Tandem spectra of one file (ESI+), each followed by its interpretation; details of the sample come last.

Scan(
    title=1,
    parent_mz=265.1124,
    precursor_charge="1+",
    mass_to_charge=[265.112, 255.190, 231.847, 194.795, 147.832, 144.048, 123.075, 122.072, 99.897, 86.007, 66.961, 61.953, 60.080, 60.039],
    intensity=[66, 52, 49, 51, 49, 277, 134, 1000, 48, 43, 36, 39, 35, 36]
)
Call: The ion is C12H17N4OS+. A better scan would help confirm this. It comes off at 557 s.

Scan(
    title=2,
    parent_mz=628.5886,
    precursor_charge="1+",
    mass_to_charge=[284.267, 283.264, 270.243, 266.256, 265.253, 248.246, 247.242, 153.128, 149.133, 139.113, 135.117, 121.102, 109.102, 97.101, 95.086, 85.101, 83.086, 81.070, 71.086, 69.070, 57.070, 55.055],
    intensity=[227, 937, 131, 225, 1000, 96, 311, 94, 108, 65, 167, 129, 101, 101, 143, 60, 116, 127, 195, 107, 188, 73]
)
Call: [M+NH4]+ of C38H74O5; a weak lead is (18-ethoxy-18-oxooctadecan-7-yl) 12-hydroxyoctadecanoate, CCCCCCC(O)CCCCCCCCCCC(=O)OC(CCCCCC)CCCCCCCCCCC(=O)OCC or something close to it. It comes off at 449 s.
Structure candidates for C38H74O5 [M+NH4]+, most likely first: (18-ethoxy-18-oxooctadecan-7-yl) 12-hydroxyoctadecanoate, CCCCCCC(O)CCCCCCCCCCC(=O)OC(CCCCCC)CCCCCCCCCCC(=O)OCC (22%); something else (78%)

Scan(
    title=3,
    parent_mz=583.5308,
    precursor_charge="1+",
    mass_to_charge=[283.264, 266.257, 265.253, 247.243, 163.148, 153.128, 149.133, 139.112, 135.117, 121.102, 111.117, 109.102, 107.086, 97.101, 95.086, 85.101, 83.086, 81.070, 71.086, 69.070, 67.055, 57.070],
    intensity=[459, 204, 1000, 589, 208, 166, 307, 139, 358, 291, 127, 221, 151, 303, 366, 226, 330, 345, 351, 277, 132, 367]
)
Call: Ion formula probably C36H71O5+. A better scan would help confirm this. It comes off at 449 s.

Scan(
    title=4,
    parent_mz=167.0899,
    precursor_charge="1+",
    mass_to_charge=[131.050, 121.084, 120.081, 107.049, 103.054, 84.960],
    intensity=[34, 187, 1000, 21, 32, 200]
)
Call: [M+H]+ of C9H11NO2, probably Phenylalanine, NC(Cc1ccccc1)C(=O)O. What was isolated is the M+1 isotope of that ion. It comes off at 31 s.

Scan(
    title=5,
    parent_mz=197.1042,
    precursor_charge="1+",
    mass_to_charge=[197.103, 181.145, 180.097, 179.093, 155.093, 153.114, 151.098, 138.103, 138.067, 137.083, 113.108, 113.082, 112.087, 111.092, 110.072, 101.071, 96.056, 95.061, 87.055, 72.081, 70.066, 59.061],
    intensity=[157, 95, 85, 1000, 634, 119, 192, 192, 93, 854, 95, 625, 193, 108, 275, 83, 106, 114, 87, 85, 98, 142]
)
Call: Losses from the precursor: H2O to 179.093, C2H2O to 155.093, CH2O2 to 151.098, C2H4O2 to 137.083. Likely formula C8H12N4O2 ([M+H]+, ion C8H13N4O2+). It comes off at 401 s.

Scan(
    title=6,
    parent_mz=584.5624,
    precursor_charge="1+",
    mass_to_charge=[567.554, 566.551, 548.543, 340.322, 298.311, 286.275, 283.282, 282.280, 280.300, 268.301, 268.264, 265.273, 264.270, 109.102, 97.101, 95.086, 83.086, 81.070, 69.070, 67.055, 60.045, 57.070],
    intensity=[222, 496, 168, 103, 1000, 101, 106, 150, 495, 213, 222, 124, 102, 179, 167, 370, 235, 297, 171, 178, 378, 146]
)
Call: Losses from the precursor: H2O to 566.551, 2 H2O to 548.543. Tentatively the lipid Cer 36:0;O3 (C36H73NO4, [M+H]+). It comes off at 484 s.

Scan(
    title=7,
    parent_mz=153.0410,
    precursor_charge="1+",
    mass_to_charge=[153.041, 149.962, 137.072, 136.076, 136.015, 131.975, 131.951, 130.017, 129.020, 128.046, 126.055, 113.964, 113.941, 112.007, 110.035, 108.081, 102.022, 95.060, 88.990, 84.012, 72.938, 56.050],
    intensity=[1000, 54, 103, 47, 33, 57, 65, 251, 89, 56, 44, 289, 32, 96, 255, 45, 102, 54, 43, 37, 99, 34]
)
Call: Losses from the precursor: NH3 to 136.015, HNCO to 110.035. Likely formula C5H4N4O2 ([M+H]+, ion C5H5N4O2+). It comes off at 20 s.

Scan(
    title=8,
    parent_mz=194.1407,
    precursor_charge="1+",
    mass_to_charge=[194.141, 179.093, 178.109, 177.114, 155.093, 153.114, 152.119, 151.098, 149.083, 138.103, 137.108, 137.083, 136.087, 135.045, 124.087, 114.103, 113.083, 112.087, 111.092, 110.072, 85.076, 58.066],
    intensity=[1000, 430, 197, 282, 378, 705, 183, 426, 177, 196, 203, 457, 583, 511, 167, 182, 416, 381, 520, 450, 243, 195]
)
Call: Losses from the precursor: NH3 to 177.114, C2H7N to 149.083. Ion formula probably C9H16N5+. It comes off at 399 s.

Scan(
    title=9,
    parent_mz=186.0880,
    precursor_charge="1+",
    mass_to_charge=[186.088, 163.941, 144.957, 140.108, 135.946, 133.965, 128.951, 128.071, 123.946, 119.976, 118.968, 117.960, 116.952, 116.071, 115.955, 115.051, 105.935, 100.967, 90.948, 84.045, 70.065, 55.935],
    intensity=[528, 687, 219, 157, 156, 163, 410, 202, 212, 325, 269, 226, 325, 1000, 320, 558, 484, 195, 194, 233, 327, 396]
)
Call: Ion formula probably C7H12N3O3+. A better scan would help confirm this. Some main peaks are unassigned, so the spectrum may be mixed. It comes off at 18 s.

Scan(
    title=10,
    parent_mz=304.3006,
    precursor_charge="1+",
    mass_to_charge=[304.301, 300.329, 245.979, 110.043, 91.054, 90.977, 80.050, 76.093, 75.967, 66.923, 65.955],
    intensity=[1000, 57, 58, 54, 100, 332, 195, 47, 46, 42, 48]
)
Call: Ion formula probably C21H38N+. A better scan would help confirm this. It comes off at 425 s.

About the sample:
Mass spectrometer: Q Exactive
Sample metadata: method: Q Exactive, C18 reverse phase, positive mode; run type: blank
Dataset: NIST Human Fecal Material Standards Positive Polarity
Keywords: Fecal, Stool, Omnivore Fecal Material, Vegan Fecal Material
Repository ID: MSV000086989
